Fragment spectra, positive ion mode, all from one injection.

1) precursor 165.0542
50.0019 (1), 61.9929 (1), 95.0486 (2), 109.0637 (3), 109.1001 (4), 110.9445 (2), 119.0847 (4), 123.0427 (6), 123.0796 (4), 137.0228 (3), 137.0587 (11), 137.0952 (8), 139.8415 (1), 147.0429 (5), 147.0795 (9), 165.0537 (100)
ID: Fragments: 147.0429 C9H7O2+, 137.0587 C8H9O2+, 137.0228 C7H5O3+, 123.0427 C7H7O2+, 109.0637 C7H9O+, 95.0486 C6H7O+. Ion formula probably C9H9O3+. RT = 0.4 min

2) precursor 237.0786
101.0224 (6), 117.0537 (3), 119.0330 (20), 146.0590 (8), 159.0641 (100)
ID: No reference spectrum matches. Formula candidates: C9H17O5S+, score 0.48. Small ions: 159.0641 C7H11O4+, 119.0330 C4H7O4+, 101.0224 C4H5O3+. RT = 1.0 min

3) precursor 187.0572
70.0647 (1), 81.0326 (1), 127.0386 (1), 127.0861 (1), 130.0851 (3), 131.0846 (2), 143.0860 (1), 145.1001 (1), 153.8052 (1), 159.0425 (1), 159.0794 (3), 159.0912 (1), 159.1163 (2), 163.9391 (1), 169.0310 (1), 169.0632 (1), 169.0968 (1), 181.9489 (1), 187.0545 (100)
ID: Reads as inorganic or metal-containing ion. A better scan would help confirm this. (p = 0.78). RT = 0.9 min

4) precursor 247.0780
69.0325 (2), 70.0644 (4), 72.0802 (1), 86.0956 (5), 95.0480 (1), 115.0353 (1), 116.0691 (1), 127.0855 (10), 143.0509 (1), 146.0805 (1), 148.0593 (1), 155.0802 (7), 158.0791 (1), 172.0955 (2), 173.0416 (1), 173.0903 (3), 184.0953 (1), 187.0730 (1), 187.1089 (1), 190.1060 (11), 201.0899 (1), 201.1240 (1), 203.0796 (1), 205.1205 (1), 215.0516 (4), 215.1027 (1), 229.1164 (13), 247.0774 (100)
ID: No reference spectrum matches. No confident formula. Losses from the precursor: CH4O to 215.0516. Small ions: 173.0903 C7H13N2O3+, 155.0802 C7H11N2O2+, 127.0855 C6H11N2O+, 95.0480 C6H7O+, 72.0802 C4H10N+, 70.0644 C4H8N+, 69.0325 C4H5O+. Often a marker: 70.0644 (proline immonium); isomers are possible. RT = 0.8 min

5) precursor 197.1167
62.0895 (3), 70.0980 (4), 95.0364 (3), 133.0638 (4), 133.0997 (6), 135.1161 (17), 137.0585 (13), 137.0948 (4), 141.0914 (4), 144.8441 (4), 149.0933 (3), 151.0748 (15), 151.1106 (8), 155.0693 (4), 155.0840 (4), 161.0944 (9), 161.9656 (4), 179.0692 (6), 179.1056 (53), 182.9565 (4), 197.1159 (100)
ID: Fragment formulas: 179.1056 C11H15O2+, 151.0748 C9H11O2+, 135.1161 C10H15+. [M+H]+ of C11H16O3; probably Loliolide, CC1(C)CC(O)CC2(C)OC(=O)C=C12 or a near isomer. (p = 0.79). RT = 0.4 min.
Possible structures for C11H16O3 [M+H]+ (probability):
Loliolide, CC1(C)CC(O)CC2(C)OC(=O)C=C12 (44%)
other (56%)

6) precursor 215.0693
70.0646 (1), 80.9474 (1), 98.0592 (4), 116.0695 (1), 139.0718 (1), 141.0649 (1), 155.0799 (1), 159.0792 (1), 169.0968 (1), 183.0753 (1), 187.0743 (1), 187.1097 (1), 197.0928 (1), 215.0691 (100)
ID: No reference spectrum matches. No confident formula. Losses from the precursor: CO to 187.0743. Small ions: 155.0799 C7H11N2O2+, 98.0592 C5H8NO+, 70.0646 C4H8N+. RT = 0.6 min

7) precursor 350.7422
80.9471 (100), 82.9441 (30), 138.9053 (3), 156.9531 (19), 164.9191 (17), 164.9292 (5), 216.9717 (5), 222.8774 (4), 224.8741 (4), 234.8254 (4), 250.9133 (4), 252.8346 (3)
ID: Reads as inorganic or metal-containing ion. (p = 0.80). RT = 0.6 min

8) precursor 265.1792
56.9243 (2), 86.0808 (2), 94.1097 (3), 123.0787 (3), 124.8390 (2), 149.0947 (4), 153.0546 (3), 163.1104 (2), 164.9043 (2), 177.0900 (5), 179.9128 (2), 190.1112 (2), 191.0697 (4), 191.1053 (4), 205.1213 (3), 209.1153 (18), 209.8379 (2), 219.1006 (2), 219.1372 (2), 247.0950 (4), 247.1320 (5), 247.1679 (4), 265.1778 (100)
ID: Fragments: 247.1679 C16H23O2+, 209.1153 C12H17O3+, 205.1213 C13H17O2+, 191.1053 C12H15O2+, 177.0900 C11H13O2+, 149.0947 C10H13O+. Likely formula C16H24O3 ([M+H]+, ion C16H25O3+). (p = 0.72). RT = 0.1 min

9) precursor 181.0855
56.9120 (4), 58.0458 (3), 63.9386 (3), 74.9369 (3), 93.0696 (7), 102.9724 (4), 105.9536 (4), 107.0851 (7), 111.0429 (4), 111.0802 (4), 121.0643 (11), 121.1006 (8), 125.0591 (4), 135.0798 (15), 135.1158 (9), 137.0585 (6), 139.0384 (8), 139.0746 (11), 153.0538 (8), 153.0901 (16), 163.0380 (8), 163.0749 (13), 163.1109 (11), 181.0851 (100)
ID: Fragment formulas: 163.0749 C10H11O2+, 153.0901 C9H13O2+, 153.0538 C8H9O3+, 139.0746 C8H11O2+, 135.0798 C9H11O+, 121.0643 C8H9O+. Likely formula C10H12O3 ([M+H]+, ion C10H13O3+). (p = 0.83). RT = 0.4 min

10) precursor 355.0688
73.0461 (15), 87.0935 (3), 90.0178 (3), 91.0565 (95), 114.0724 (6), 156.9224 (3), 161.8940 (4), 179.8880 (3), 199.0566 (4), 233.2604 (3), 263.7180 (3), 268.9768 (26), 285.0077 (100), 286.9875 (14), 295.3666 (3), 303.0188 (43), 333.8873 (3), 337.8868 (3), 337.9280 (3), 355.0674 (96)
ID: Reads as siloxane background ion. (p = 0.95). RT = 0.5 min

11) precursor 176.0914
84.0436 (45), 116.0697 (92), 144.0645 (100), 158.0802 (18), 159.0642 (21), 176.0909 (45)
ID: Main product ions: 144.0645 C6H10NO3+, 116.0697 C5H10NO2+, 84.0436 C4H6NO+. Tentatively dimethyl 2-aminopentanedioate, COC(=O)CCC(N)C(=O)OC (C7H13NO4, [M+H]+). (p = 0.70). RT = 0.9 min.
Possible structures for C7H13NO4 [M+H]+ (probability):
dimethyl 2-aminopentanedioate, COC(=O)CCC(N)C(=O)OC (70%)
other (30%)

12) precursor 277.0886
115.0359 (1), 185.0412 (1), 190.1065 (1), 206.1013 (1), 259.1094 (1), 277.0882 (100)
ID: Fragments: 185.0412 C6H10NaO5+, 115.0359 C3H8NaO3+. Ion formula probably C9H18NaO8+. RT = 0.6 min

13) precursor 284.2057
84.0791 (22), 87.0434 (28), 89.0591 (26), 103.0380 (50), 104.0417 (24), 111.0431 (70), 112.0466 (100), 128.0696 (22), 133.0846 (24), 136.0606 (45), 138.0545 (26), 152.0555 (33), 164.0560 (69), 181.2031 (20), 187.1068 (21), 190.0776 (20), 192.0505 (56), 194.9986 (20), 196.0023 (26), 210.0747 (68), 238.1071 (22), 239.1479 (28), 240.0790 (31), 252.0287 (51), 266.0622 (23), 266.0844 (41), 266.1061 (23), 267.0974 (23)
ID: Composition C12H30NO6+; not identified further. A better scan would help confirm this. RT = 0.8 min

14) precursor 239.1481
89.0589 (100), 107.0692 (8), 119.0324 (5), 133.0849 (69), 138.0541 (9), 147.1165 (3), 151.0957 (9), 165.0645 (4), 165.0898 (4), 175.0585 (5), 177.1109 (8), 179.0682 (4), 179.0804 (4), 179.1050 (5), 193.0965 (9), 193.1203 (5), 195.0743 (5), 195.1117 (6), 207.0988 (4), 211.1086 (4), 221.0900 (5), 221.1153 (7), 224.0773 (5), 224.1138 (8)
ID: Likely formula C10H22O6 ([M+H]+, ion C10H23O6+). A better scan would help confirm this. (p = 0.88). RT = 0.8 min.
Possible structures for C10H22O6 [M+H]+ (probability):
pentaethylene glycol, OCCOCCOCCOCCOCCO (39%)
other (61%)

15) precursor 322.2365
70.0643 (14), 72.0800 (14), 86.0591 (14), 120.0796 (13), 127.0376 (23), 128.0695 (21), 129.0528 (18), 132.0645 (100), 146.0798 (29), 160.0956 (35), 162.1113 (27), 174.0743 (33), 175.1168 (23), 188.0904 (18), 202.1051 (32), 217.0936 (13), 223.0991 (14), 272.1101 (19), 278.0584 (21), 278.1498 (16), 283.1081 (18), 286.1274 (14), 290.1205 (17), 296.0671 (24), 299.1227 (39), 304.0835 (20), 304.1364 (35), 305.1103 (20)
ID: Composition C19H32NO3+; not identified further. A better scan would help confirm this. RT = 0.8 min

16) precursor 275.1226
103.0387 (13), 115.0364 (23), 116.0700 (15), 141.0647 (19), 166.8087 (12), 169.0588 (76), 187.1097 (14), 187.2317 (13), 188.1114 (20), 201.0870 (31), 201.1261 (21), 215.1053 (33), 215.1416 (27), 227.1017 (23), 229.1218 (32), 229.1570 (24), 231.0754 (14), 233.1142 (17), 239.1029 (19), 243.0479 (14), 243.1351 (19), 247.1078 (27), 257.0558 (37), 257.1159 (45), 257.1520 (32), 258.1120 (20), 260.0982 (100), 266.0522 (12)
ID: Fragment formulas: 227.1017 C10H15N2O4+, 169.0588 C7H9N2O3+, 141.0647 C6H9N2O2+, 116.0700 C5H10NO2+. Ion formula probably C11H19N2O6+. RT = 0.9 min

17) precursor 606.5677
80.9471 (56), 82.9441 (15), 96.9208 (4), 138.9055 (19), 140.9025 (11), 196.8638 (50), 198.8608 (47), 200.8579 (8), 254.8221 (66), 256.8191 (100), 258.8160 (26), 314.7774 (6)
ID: Reads as inorganic or metal-containing ion. (p = 0.80). RT = 0.6 min

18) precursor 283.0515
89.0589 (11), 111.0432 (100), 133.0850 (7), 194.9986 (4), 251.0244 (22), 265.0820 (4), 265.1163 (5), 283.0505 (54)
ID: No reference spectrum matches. No confident formula. Losses from the precursor: CH4O to 251.0244. Small ions: 89.0589 C4H9O2+. RT = 1.0 min

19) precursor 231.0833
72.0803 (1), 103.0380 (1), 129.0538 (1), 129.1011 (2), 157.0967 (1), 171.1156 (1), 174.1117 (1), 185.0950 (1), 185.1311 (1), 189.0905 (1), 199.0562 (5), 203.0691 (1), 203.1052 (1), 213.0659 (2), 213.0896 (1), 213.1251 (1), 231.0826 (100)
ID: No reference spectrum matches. No confident formula. Losses from the precursor: CH4O to 199.0562. Small ions: 171.1156 C13H15+, 103.0380 C4H7O3+, 72.0803 C4H10N+. RT = 1.0 min

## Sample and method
Source given for the study: environmental samples
Acquired on: LTQ Orbitrap Elite
Sample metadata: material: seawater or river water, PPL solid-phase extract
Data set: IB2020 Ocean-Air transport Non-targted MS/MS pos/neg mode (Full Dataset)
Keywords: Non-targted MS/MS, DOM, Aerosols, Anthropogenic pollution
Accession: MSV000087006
